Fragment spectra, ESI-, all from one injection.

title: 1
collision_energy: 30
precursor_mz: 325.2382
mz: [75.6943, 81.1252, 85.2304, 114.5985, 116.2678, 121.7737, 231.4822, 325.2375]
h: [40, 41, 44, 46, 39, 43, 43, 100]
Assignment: Tentative composition C19H33O4-. This scan alone may not settle the call. Some main peaks are unassigned, so the spectrum may be mixed. The spectrum may be mixed. Observed at 3.0 min.

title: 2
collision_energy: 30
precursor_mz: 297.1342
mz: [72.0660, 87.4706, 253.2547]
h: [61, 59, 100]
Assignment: Tentative composition C15H21O6-. This scan alone may not settle the call. The spectrum may be mixed. Observed at 3.0 min.

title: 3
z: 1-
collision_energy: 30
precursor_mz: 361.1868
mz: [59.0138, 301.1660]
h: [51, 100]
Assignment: Composition C17H29O8-; not identified further. This scan alone may not settle the call. Confidence 0.93. Observed at 3.0 min.
Assigned peaks: 59.0138 C2H3O2-; 301.1660 C15H25O6- loss of C2H4O2

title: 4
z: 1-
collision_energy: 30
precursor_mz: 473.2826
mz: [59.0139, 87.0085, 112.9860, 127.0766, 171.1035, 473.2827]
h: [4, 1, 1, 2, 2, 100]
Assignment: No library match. Formula: undetermined. Observed at 3.0 min.

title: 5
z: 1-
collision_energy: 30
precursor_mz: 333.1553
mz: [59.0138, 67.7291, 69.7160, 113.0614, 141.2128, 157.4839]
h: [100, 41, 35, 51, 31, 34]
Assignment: Tentative composition C15H25O8-. Confidence 0.67. Observed at 3.0 min.
Assigned peaks: 59.0138 C2H3O2-; 113.0614 C6H9O2-

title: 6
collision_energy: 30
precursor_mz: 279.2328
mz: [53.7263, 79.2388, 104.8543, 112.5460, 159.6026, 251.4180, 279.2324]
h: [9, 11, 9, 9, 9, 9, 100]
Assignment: Composition C18H31O2-; not identified further. This ion alone may not settle the call. Observed at 3.0 min.

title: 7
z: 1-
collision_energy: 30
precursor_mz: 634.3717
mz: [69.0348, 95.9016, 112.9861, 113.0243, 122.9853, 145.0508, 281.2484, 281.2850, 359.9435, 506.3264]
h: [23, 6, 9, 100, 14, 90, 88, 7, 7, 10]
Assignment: Tentative composition C31H57NO10P-. Observed at 3.0 min.
Assigned peaks: 69.0348 C4H5O-; 113.0243 C5H5O3-; 122.9853 C2H4O4P-; 145.0508 C6H9O4-; 281.2484 C18H33O2-; 281.2850 C19H37O-; 506.3264 C25H49NO7P-

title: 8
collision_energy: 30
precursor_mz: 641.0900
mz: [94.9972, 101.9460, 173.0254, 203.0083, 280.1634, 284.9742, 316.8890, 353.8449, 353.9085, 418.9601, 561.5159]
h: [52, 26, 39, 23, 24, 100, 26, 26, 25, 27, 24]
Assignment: Likely inorganic or metal-containing ion. Confidence 0.65. Observed at 3.0 min.

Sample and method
Species: Caenorhabditis elegans
MS platform: Thermo Orbitrap ID-X Tribrid
Study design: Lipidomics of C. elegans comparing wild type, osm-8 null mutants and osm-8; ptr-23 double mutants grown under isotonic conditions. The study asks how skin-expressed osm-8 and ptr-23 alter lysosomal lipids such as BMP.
Time: day 1 adult
Medium: NGM plates with OP50, 51 mM NaCl
Method: negative mode lipidomics, C18
Genotype: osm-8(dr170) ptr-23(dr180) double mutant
Material: whole worms (day 1 adults)
Project: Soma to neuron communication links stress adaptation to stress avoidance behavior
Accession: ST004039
